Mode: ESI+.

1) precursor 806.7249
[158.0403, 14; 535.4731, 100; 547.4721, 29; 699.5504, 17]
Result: Likely formula C50H92O6 ([M+NH4]+, ion C50H96NO6+). Likely class: Glycerolipids.
Peaks:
535.4731 C34H63O4+
547.4721 C35H63O4+

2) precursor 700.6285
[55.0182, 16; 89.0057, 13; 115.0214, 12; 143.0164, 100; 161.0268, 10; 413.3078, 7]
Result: Ion formula probably C42H86NO4S+.
Candidates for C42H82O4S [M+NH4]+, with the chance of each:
CC(C)CCCCCCCCCCCCCCCOC(=O)CCSCCC(=O)OCCCCCCCCCCCCCCCC(C)C 20%
octadecyl 3-(3-octadecoxy-3-oxopropyl)sulfanylpropanoate, CCCCCCCCCCCCCCCCCCOC(=O)CCSCCC(=O)OCCCCCCCCCCCCCCCCCC 11%
CCCCCCCCC(CCCCCCCC)COC(=O)CCSCCC(=O)OCC(CCCCCCCC)CCCCCCCC 7%
none of these 62%
Peaks:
55.0182 C3H3O+
89.0057 C3H5OS+
115.0214 C5H7OS+
143.0164 C6H7O2S+
161.0268 C6H9O3S+

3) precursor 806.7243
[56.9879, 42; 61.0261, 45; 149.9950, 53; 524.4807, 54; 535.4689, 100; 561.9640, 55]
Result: Ion formula probably C50H96NO6+.

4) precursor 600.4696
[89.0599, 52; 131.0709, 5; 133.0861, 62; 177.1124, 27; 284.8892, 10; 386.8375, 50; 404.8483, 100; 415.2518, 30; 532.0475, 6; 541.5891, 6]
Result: [M+NH4]+ of C30H62O10; probably Polidocanol, CCCCCCCCCCCCOCCOCCOCCOCCOCCOCCOCCOCCOCCO or a near isomer.

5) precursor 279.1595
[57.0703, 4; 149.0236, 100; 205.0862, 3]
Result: Likely formula C16H22O4 ([M+H]+, ion C16H23O4+). Likely class: Benzene and substituted derivatives.
Candidates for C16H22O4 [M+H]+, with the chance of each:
Dibutyl phthalate, CCCCOC(=O)c1ccccc1C(=O)OCCCC 34%
Octyl hydrogen phthalate, CCCCCCCCOC(=O)c1ccccc1C(=O)O 11%
Diisobutyl phthalate, CC(C)COC(=O)c1ccccc1C(=O)OCC(C)C 8%
Butyl isobutyl phthalate, CCCCOC(=O)c1ccccc1C(=O)OCC(C)C 6%
none of these 41%
Peaks:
149.0236 C8H5O3+

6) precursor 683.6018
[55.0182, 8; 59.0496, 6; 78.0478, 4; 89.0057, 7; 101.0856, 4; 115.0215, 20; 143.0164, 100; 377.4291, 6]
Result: Likely formula C42H82O4S ([M+H]+, ion C42H83O4S+).
Candidates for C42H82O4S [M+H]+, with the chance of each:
octadecyl 3-(3-octadecoxy-3-oxopropyl)sulfanylpropanoate, CCCCCCCCCCCCCCCCCCOC(=O)CCSCCC(=O)OCCCCCCCCCCCCCCCCCC 45%
CC(C)CCCCCCCCCCCCCCCOC(=O)CCSCCC(=O)OCCCCCCCCCCCCCCCC(C)C 4%
none of these 51%
Peaks:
55.0182 C3H3O+
59.0496 C3H7O+
89.0057 C3H5OS+
115.0215 C5H7OS+
143.0164 C6H7O2S+

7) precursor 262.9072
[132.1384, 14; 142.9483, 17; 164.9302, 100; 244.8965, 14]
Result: Likely inorganic or metal-containing ion.

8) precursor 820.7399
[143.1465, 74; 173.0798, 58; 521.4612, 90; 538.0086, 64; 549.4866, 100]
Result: Likely formula C51H94O6 ([M+NH4]+, ion C51H98NO6+).

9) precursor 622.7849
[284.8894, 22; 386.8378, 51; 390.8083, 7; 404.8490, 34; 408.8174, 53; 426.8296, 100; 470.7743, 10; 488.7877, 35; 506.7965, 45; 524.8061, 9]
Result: Likely inorganic or metal-containing ion.

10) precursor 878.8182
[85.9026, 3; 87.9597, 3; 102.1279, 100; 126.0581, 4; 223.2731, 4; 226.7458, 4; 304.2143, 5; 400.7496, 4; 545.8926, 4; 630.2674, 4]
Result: Ion formula probably C55H108NO6+.

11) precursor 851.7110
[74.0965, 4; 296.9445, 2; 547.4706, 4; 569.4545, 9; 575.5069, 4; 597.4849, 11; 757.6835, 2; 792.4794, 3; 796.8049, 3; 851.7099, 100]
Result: Ion formula probably C53H96NaO6+.
Peaks:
575.5069 C37H67O4+
597.4849 C37H66NaO4+
851.7099 precursor

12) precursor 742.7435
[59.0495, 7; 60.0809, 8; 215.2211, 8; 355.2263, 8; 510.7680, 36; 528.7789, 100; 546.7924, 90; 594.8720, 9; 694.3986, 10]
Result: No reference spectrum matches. No confident formula. Fragments with one fitting formula: 60.0809 C3H10N+, 59.0495 C3H7O+.

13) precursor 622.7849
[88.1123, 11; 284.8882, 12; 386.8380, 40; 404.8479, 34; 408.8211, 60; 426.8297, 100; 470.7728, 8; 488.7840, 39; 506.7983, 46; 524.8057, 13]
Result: Likely inorganic or metal-containing ion.

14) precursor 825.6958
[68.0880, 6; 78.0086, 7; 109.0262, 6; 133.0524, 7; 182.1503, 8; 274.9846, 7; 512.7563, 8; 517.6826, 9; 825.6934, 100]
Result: Composition C51H94NaO6+; not identified further. This scan alone may not settle the call.

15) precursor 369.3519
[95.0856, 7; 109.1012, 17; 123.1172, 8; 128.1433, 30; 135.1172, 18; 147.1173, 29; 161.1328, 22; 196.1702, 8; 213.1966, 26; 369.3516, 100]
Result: Composition C27H45+; not identified further. Likely class: Steroids and steroid derivatives.
Peaks:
95.0856 C7H11+
109.1012 C8H13+
123.1172 C9H15+
135.1172 C10H15+
147.1173 C11H15+
161.1328 C12H17+
369.3516 precursor

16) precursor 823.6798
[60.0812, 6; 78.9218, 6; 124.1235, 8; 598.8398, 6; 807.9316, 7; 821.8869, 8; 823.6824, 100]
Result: Ion formula probably C53H91O6+. This scan alone may not settle the call.

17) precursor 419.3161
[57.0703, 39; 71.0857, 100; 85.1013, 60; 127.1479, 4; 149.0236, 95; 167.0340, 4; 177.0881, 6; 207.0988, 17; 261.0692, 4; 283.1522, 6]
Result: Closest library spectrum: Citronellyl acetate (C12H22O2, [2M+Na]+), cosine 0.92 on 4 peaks; too weak to name it. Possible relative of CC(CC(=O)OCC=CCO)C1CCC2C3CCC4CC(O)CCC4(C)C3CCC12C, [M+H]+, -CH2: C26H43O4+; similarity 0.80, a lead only. Ranked ion formulas (unconfirmed): C26H43O4+ (score 0.89, explains 69%). If C26H43O4+: main product ions: 167.0340 C8H7O4+, 149.0236 C8H5O3+, 127.1479 C9H19+, 85.1013 C6H13+, 71.0857 C5H11+, 57.0703 C4H9+.

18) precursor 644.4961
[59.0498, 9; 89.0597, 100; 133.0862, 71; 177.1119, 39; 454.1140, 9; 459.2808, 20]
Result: Likely formula C32H66O11 ([M+NH4]+, ion C32H70NO11+). Likely class: Organooxygen compounds.
Candidates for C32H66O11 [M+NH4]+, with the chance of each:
CCCCCCCCCCCCOCCOCCOCCOCCOCCOCCOCCOCCOCCOCCO 37%
CC(C)CC(C)CC(CC(C)C)OCCOCCOCCOCCOCCOCCOCCOCCOCCOCCO 6%
CCCCCCCCCCC(C)OCCOCCOCCOCCOCCOCCOCCOCCOCCOCCO (in silico) 4%
none of these 53%
Peaks:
59.0498 C3H7O+
89.0597 C4H9O2+
133.0862 C6H13O3+
177.1119 C8H17O4+
459.2808 C20H43O11+

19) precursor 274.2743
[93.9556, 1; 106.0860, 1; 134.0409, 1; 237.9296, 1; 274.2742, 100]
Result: Composition C16H36NO2+; not identified further.

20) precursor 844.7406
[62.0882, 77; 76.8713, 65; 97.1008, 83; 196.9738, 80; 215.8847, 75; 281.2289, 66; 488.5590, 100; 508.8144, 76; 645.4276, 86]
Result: Ion formula probably C53H98NO6+. Some main peaks are unassigned, so the spectrum may be mixed.

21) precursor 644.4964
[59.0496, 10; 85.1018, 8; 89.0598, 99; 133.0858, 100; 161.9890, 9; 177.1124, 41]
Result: [M+NH4]+ of C32H66O11; a weak lead is CCCCCCCCCCCCOCCOCCOCCOCCOCCOCCOCCOCCOCCOCCO or something close to it. Likely class: Organooxygen compounds.
Candidates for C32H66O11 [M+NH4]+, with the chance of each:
CCCCCCCCCCCCOCCOCCOCCOCCOCCOCCOCCOCCOCCOCCO 63%
none of these 37%
Peaks:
59.0496 C3H7O+
85.1018 C6H13+
89.0598 C4H9O2+
133.0858 C6H13O3+
177.1124 C8H17O4+

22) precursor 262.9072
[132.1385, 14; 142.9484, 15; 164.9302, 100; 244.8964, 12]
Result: Likely inorganic or metal-containing ion.

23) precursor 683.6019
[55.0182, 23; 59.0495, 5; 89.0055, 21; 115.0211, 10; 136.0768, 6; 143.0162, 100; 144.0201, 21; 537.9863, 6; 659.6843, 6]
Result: Likely formula C42H82O4S ([M+H]+, ion C42H83O4S+). This scan alone may not settle the call.
Candidates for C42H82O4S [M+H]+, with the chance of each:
octadecyl 3-(3-octadecoxy-3-oxopropyl)sulfanylpropanoate, CCCCCCCCCCCCCCCCCCOC(=O)CCSCCC(=O)OCCCCCCCCCCCCCCCCCC 28%
CC(C)CCCCCCCCCCCCCCCOC(=O)CCSCCC(=O)OCCCCCCCCCCCCCCCC(C)C 3%
none of these 69%
Peaks:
55.0182 C3H3O+
59.0495 C3H7O+
89.0055 C3H5OS+
115.0211 C5H7OS+
143.0162 C6H7O2S+

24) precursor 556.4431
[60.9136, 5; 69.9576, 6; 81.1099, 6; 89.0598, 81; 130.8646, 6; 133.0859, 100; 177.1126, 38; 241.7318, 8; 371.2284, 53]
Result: [M+NH4]+ of C28H58O9; probably Octaethylene glycol monododecyl ether, CCCCCCCCCCCCOCCOCCOCCOCCOCCOCCOCCOCCO or a near isomer.
Candidates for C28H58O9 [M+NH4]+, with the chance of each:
Octaethylene glycol monododecyl ether, CCCCCCCCCCCCOCCOCCOCCOCCOCCOCCOCCOCCO 75%
none of these 25%
Peaks:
89.0598 C4H9O2+
133.0859 C6H13O3+
177.1126 C8H17O4+
371.2284 C16H35O9+

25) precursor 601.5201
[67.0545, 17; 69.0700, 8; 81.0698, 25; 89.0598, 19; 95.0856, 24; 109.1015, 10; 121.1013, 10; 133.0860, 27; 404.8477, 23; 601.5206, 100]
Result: Ion formula probably C39H69O4+.
Peaks:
67.0545 C5H7+
69.0700 C5H9+
81.0698 C6H9+
95.0856 C7H11+
109.1015 C8H13+
121.1013 C9H13+
601.5206 precursor

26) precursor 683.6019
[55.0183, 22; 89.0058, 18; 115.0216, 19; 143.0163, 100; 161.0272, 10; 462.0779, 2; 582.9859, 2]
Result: Ion formula probably C42H83O4S+. This scan alone may not settle the call.
Candidates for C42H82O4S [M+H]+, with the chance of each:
octadecyl 3-(3-octadecoxy-3-oxopropyl)sulfanylpropanoate, CCCCCCCCCCCCCCCCCCOC(=O)CCSCCC(=O)OCCCCCCCCCCCCCCCCCC 28%
CC(C)CCCCCCCCCCCCCCCOC(=O)CCSCCC(=O)OCCCCCCCCCCCCCCCC(C)C 3%
none of these 69%
Peaks:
55.0183 C3H3O+
89.0058 C3H5OS+
115.0216 C5H7OS+
143.0163 C6H7O2S+
161.0272 C6H9O3S+

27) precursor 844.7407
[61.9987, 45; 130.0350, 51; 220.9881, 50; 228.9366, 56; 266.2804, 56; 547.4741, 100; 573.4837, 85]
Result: Likely formula C53H94O6 ([M+NH4]+, ion C53H98NO6+).

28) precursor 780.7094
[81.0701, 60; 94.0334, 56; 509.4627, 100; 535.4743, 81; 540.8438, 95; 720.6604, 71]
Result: Composition C48H94NO6+; not identified further.

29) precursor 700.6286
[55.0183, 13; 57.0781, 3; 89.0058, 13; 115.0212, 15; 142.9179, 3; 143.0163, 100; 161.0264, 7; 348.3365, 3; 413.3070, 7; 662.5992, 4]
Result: Ion formula probably C42H86NO4S+.
Candidates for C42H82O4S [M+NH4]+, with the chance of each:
CC(C)CCCCCCCCCCCCCCCOC(=O)CCSCCC(=O)OCCCCCCCCCCCCCCCC(C)C 20%
octadecyl 3-(3-octadecoxy-3-oxopropyl)sulfanylpropanoate, CCCCCCCCCCCCCCCCCCOC(=O)CCSCCC(=O)OCCCCCCCCCCCCCCCCCC 11%
CCCCCCCCC(CCCCCCCC)COC(=O)CCSCCC(=O)OCC(CCCCCCCC)CCCCCCCC 7%
none of these 62%
Peaks:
55.0183 C3H3O+
89.0058 C3H5OS+
115.0212 C5H7OS+
143.0163 C6H7O2S+
161.0264 C6H9O3S+

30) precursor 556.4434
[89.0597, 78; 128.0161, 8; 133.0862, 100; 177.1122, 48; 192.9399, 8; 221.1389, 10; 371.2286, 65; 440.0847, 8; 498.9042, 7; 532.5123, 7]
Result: [M+NH4]+ of C28H58O9; probably Octaethylene glycol monododecyl ether, CCCCCCCCCCCCOCCOCCOCCOCCOCCOCCOCCOCCO or a near isomer. Likely class: Organooxygen compounds.
Candidates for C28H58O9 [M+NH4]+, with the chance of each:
Octaethylene glycol monododecyl ether, CCCCCCCCCCCCOCCOCCOCCOCCOCCOCCOCCOCCO 74%
none of these 26%
Peaks:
89.0597 C4H9O2+
133.0862 C6H13O3+
177.1122 C8H17O4+
221.1389 C10H21O5+
371.2286 C16H35O9+

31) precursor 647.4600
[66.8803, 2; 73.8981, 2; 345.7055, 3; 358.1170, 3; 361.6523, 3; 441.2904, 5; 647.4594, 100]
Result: [M+H]+ of C42H63O3P; best candidate, uncertain: Irgafos 168, CC(C)(C)c1ccc(OP(Oc2ccc(C(C)(C)C)cc2C(C)(C)C)Oc2ccc(C(C)(C)C)cc2C(C)(C)C)c(C(C)(C)C)c1.

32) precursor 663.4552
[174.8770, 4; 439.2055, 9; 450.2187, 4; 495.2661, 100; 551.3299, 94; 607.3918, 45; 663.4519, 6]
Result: Likely Tris(2,4-di-tert-butylphenyl)phosphate, CC(C)(C)c1ccc(OP(=O)(Oc2ccc(C(C)(C)C)cc2C(C)(C)C)Oc2ccc(C(C)(C)C)cc2C(C)(C)C)c(C(C)(C)C)c1 (C42H63O4P, [M+H]+). Likely class: Organic phosphoric acids and derivatives.
Candidates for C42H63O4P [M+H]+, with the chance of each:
Tris(2,4-di-tert-butylphenyl)phosphate, CC(C)(C)c1ccc(OP(=O)(Oc2ccc(C(C)(C)C)cc2C(C)(C)C)Oc2ccc(C(C)(C)C)cc2C(C)(C)C)c(C(C)(C)C)c1 80%
tris(3,5-ditert-butylphenyl) phosphate, CC(C)(C)c1cc(OP(=O)(Oc2cc(C(C)(C)C)cc(C(C)(C)C)c2)Oc2cc(C(C)(C)C)cc(C(C)(C)C)c2)cc(C(C)(C)C)c1 4%
none of these 16%
Peaks:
439.2055 C26H32O4P+
495.2661 C30H40O4P+
551.3299 C34H48O4P+
607.3918 C38H56O4P+ loss of C4H8
663.4519 precursor

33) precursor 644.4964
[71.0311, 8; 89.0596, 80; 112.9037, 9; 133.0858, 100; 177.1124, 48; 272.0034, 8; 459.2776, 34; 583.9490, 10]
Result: Likely formula C32H66O11 ([M+NH4]+, ion C32H70NO11+). Likely class: Organooxygen compounds.
Candidates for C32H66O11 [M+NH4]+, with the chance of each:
CCCCCCCCCCCCOCCOCCOCCOCCOCCOCCOCCOCCOCCOCCO 37%
CC(C)CC(C)CC(CC(C)C)OCCOCCOCCOCCOCCOCCOCCOCCOCCOCCO 6%
CCCCCCCCCCC(C)OCCOCCOCCOCCOCCOCCOCCOCCOCCOCCO (in silico) 4%
none of these 53%
Peaks:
89.0596 C4H9O2+
133.0858 C6H13O3+
177.1124 C8H17O4+

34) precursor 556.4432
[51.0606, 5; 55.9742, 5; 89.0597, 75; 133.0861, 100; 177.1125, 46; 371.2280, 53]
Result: [M+NH4]+ of C28H58O9; probably Octaethylene glycol monododecyl ether, CCCCCCCCCCCCOCCOCCOCCOCCOCCOCCOCCOCCO or a near isomer. Likely class: Organooxygen compounds.
Candidates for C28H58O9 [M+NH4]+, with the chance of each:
Octaethylene glycol monododecyl ether, CCCCCCCCCCCCOCCOCCOCCOCCOCCOCCOCCOCCO 75%
none of these 25%
Peaks:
89.0597 C4H9O2+
133.0861 C6H13O3+
177.1125 C8H17O4+
371.2280 C16H35O9+

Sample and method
Species: Homo sapiens
MS platform: Thermo Q Exactive Orbitrap
Preparation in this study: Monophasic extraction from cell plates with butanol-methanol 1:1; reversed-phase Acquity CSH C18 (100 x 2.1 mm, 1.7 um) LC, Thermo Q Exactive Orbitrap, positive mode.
Strain: 22Rv1
Material: prostate cancer cells
Genotype: wild type control
Extract: butanol-methanol 1:1
Sample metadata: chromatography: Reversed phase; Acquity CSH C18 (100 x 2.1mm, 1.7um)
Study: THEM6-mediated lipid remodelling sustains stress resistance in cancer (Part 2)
